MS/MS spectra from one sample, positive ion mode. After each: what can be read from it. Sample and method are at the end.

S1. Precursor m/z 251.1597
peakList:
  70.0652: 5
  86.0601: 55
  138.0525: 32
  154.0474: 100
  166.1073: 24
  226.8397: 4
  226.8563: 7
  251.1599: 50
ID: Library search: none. No formula scored well. Fragments with one fitting formula: 166.1073 C6H16NO4+, 86.0601 C4H8NO+. Energy setting: 30.

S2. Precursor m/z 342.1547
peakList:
  85.0284: 3
  93.0698: 3
  121.0647: 88  # C8H9O+
  166.0863: 15  # C9H12NO2+
  166.1225: 49  # C10H16NO+
  178.1057: 2
  226.8453: 7
  342.1547: 100  # precursor
ID: Ion C16H24NO7+, likely [M+H]+ of C16H23NO7; structure open. Class: Organooxygen compounds. (p = 0.80). Energy setting: 30.

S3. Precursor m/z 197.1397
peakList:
  58.0652: 2  # C3H8N+
  67.0543: 1
  76.0758: 6  # C3H10NO+
  81.0448: 33  # C4H5N2+
  88.0758: 1
  95.0492: 1  # C6H7O+
  110.0713: 6  # C5H8N3+ loss of C4H9NO
  121.0284: 1
  122.0712: 30  # C6H8N3+ loss of C3H9NO
  123.0439: 1
  124.0869: 17  # C6H10N3+ loss of C3H7NO
  137.0709: 1
  143.0074: 2
  151.0389: 2
  151.0865: 1
  179.0337: 1
  179.0813: 1
  180.1131: 1
  197.1396: 100  # precursor
ID: Ion C9H17N4O+, likely [M+H]+ of C9H16N4O; structure open. (p = 0.87). Energy setting: 30.
Ranked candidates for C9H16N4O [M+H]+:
- Cc1ncc(CN(C)CCO)c(N)n1 (in silico) (13%)
- not listed (87%)

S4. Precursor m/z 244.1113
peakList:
  60.0809: 15  # C3H10N+ protonated trimethylamine
  70.0652: 67  # C4H8N+
  84.0444: 3
  126.0246: 22  # C5H6N2S+•
  130.0498: 11
  141.0481: 100  # C6H9N2S+
  147.0764: 24
  181.0972: 2
  200.1215: 49  # C9H18N3S+ loss of CO2
  227.1026: 4
  244.1113: 33  # precursor
ID: Likely S-methyl-ergothioneine, CSc1ncc(CC(C(=O)[O-])[N+](C)(C)C)[nH]1 (C10H17N3O2S, [M+H]+). Class: Carboxylic acids and derivatives. (p = 0.77). Energy setting: 30.
Ranked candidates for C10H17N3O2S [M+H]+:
- S-methyl-ergothioneine, CSc1ncc(CC(C(=O)[O-])[N+](C)(C)C)[nH]1 (77%)
- not listed (23%)

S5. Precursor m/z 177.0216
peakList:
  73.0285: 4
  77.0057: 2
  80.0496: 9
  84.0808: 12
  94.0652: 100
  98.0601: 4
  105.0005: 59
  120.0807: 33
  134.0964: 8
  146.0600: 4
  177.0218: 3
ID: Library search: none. No formula scored well. Energy setting: 30.

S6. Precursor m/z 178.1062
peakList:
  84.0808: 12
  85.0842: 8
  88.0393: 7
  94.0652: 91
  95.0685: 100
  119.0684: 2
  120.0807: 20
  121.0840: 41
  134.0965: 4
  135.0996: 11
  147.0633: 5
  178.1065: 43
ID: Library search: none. No formula scored well. Mass differences fit HNCO to 135.0996. Fragments with one fitting formula: 88.0393 C3H6NO2+, 84.0808 C5H10N+. Energy setting: 30.

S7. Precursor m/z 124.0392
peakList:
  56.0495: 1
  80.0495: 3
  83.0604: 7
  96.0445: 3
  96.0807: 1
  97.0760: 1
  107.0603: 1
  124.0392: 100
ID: Ion formula C6H6NO2+; adduct and structure open. Energy setting: 30.

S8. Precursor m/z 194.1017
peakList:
  70.0652: 3  # C4H8N+
  72.0443: 3  # C3H6NO+
  80.0495: 2  # C5H6N+
  81.0530: 3
  86.0601: 9  # C4H8NO+
  98.0601: 7  # C5H8NO+ loss of C2H8O4
  102.0550: 4  # C4H8NO2+ loss of C3H8O3
  104.0706: 2  # C4H10NO2+ loss of C3H6O3
  105.0005: 27
  112.0756: 3  # C6H10NO+ loss of CH6O4
  116.0706: 12  # C5H10NO2+ loss of C2H6O3
  118.0651: 5
  119.0684: 20
  134.0602: 3
  135.0440: 4
  135.0633: 7
  140.0706: 4  # C7H10NO2+ loss of 3 H2O
  148.0951: 4
  158.0810: 12  # C7H12NO3+ loss of 2 H2O
  176.0912: 37  # C7H14NO4+ loss of H2O
  177.0216: 16
  194.1013: 100  # precursor
ID: Ion formula probably C7H16NO5+. (p = 0.61). Energy setting: 30.

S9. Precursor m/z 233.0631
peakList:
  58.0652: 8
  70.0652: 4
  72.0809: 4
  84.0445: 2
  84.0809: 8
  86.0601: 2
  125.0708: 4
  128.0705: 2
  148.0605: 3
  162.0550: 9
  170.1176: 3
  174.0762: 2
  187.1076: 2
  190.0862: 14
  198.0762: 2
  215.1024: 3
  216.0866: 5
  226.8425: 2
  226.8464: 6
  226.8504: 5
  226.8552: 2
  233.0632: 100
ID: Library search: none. No formula scored well. Fragments with one fitting formula: 128.0705 C6H10NO2+, 125.0708 C6H9N2O+, 86.0601 C4H8NO+, 84.0445 C4H6NO+, 70.0652 C4H8N+, 58.0652 C3H8N+. Commonly read as 84.0445 (glutamate or glutamine fragment), 70.0652 (proline immonium), though other structures fit. Energy setting: 30.

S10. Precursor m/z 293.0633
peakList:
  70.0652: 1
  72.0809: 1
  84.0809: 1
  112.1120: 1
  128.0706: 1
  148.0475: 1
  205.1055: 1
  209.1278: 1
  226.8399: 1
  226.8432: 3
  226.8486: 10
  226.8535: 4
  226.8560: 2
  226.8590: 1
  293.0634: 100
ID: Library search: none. No formula scored well. Fragments with one fitting formula: 128.0706 C6H10NO2+, 84.0809 C5H10N+, 72.0809 C4H10N+, 70.0652 C4H8N+. Energy setting: 30.

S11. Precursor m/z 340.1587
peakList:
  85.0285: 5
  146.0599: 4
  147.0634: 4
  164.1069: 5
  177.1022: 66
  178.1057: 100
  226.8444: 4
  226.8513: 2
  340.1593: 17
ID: Ion formula C16H23N2O6+; adduct and structure open. The selected precursor is its M+1 isotope peak. Energy setting: 30.

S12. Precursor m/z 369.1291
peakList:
  95.0128: 2
  118.0651: 13  # C8H8N+
  141.0182: 5  # C6H5O4+
  175.0865: 18  # C10H11N2O+
  193.0970: 100  # C10H13N2O2+
  226.8461: 2
  324.3260: 4
  369.1292: 11  # precursor
ID: [M+H]+ of C16H20N2O8; a weak lead is 3-hydroxycotinine glucuronide, CN1C(=O)C(OC2OC(C(=O)O)C(O)C(O)C2O)CC1c1cccnc1 or something close to it. Class: Organooxygen compounds. (p = 0.52). Energy setting: 30.
Ranked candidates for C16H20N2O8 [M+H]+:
- 3-hydroxycotinine glucuronide, CN1C(=O)C(OC2OC(C(=O)O)C(O)C(O)C2O)CC1c1cccnc1 (42%)
- CN1C(=O)CC(OC2OC(C(=O)O)C(O)C(O)C2O)C1c1cccnc1 (14%)
- CN1C(=O)C(O)CC1c1ccc[n+](C2OC(C(=O)[O-])C(O)C(O)C2O)c1 (8%)
- not listed (36%)

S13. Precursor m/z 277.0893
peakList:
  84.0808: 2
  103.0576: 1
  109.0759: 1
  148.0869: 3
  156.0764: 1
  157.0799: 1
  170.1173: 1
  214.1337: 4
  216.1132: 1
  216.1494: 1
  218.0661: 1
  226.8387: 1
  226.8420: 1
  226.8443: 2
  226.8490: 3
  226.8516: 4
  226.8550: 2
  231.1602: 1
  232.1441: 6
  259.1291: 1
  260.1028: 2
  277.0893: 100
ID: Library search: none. No formula scored well. Fragments with one fitting formula: 156.0764 C6H10N3O2+, 148.0869 C8H10N3+, 109.0759 C6H9N2+, 84.0808 C5H10N+. Commonly read as 84.0808 (lysine or pipecolate immonium), though other structures fit. Energy setting: 30.

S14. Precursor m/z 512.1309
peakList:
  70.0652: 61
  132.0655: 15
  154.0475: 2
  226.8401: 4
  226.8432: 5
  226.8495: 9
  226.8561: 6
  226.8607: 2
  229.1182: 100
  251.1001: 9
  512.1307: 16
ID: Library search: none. No formula scored well. Fragments with one fitting formula: 132.0655 C5H10NO3+, 70.0652 C4H8N+. Commonly read as 70.0652 (proline immonium), though other structures fit. Energy setting: 30.

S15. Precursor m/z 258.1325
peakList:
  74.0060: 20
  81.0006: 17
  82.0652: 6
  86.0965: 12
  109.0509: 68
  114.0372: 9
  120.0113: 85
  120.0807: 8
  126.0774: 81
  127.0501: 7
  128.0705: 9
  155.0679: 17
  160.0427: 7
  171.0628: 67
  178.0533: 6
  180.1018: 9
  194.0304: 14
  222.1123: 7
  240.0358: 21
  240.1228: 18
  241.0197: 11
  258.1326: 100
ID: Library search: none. No formula scored well. Mass differences fit H2O to 240.1228. Fragments with one fitting formula: 128.0705 C6H10NO2+, 120.0807 C8H10N+, 109.0509 C4H5N4+, 86.0965 C5H12N+, 82.0652 C5H8N+. Energy setting: 30.

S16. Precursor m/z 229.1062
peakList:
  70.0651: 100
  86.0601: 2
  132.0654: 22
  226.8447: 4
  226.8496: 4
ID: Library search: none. No formula scored well. Fragments with one fitting formula: 70.0651 C4H8N+. Commonly read as 70.0651 (proline immonium), though other structures fit. Energy setting: 30.

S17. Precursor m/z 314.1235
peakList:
  138.0913: 100  # C8H12NO+
  226.8427: 2
  314.1230: 30  # precursor
ID: Ion formula probably C14H20NO7+. (p = 0.62). Energy setting: 30.
Ranked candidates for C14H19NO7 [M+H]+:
- CN(C)c1ccc(OC2OC(C(=O)O)C(O)C(O)C2O)cc1 (37%)
- not listed (63%)

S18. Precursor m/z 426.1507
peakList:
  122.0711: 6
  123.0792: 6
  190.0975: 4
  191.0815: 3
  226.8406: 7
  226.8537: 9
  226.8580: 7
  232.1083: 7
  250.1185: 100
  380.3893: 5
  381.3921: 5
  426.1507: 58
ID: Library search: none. Formula candidates: C18H24N3O9+ 0.56. Top candidate: [M+H]+ of C18H23N3O9. If C18H24N3O9+: assigned ions: 250.1185 C12H16N3O3+, 232.1083 C12H14N3O2+, 190.0975 C10H12N3O+, 122.0711 C6H8N3+. Mass differences fit C6H8O6 to 250.1185. Energy setting: 30.

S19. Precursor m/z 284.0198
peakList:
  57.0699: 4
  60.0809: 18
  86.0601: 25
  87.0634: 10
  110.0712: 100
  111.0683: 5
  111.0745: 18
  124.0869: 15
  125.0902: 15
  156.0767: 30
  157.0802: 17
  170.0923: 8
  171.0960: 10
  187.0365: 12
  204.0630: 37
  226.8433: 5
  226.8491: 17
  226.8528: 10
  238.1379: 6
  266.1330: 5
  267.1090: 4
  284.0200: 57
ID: Ion formula C9H11NNaO6S+; adduct and structure open. Another ion of the same compound would help confirm this. Energy setting: 30.

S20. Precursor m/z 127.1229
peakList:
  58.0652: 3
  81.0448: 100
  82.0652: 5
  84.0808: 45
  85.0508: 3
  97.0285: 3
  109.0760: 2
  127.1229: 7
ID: Ion formula C7H15N2+; adduct and structure open. Energy setting: 30.

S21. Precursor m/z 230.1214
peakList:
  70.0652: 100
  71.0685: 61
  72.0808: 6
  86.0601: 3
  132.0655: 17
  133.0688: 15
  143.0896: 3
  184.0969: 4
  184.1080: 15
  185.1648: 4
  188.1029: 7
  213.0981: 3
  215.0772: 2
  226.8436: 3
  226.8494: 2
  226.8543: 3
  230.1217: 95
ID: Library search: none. No formula scored well. Fragments with one fitting formula: 72.0808 C4H10N+, 70.0652 C4H8N+. Commonly read as 70.0652 (proline immonium), though other structures fit. Energy setting: 30.

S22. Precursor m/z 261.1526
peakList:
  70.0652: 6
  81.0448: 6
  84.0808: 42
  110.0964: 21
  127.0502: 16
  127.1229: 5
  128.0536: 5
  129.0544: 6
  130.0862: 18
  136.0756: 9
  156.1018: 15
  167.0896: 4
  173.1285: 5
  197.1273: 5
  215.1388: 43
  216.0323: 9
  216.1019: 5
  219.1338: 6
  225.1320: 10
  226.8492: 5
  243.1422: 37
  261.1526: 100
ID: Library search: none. No formula scored well. Mass differences fit H2O to 243.1422, 2 H2O to 225.1320. Fragments with one fitting formula: 129.0544 C6H9O3+. Energy setting: 30.
